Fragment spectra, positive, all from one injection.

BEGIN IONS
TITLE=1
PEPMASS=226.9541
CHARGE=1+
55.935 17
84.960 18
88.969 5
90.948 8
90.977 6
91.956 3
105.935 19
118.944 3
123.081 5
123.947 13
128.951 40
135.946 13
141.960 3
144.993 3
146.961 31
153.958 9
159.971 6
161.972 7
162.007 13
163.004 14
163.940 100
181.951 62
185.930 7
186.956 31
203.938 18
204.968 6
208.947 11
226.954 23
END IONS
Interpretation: Reads as inorganic or metal-containing ion. RT 2.4 min.

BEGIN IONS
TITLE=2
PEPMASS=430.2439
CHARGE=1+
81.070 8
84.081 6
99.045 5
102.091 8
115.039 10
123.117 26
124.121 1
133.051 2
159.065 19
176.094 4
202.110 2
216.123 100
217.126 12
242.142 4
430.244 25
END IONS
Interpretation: [M+H]+ of C21H35NO8, probably COC(=O)CCC(=O)OCCN1C(C)(C)CC(OC(=O)CCC(=O)OC)CC1(C)C. RT 2.4 min.
Peak formulas, by exact mass: 81.070 = C6H9+; 84.081 = C5H10N+ tetrahydropyridinium (piperidine type); 99.045 = C5H7O2+; 102.091 = C5H12NO+; 115.039 = C5H7O3+ (piece *C(=O)CCC(=O)OC); 123.117 = C9H15+; 159.065 = C7H11O4+ (piece *CCOC(=O)CCC(=O)OC); 216.123 = C10H18NO4+; 430.244 = C21H36NO8+ (precursor)
Chance of each structure for C21H35NO8 [M+H]+: COC(=O)CCC(=O)OCCN1C(C)(C)CC(OC(=O)CCC(=O)OC)CC1(C)C 78%; none of these 22%

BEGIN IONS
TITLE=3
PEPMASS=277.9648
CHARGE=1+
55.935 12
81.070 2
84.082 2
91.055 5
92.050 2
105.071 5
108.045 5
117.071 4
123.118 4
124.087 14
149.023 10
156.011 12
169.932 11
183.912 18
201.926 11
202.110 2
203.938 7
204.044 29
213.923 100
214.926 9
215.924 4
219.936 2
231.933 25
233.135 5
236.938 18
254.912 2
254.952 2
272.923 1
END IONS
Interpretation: Reads as inorganic or metal-containing ion. RT 2.5 min.

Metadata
Acquired on: Q Exactive
Sample: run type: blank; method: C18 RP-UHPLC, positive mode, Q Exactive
Dataset: ONR HumanStudy
Keywords: Sleep
Accession: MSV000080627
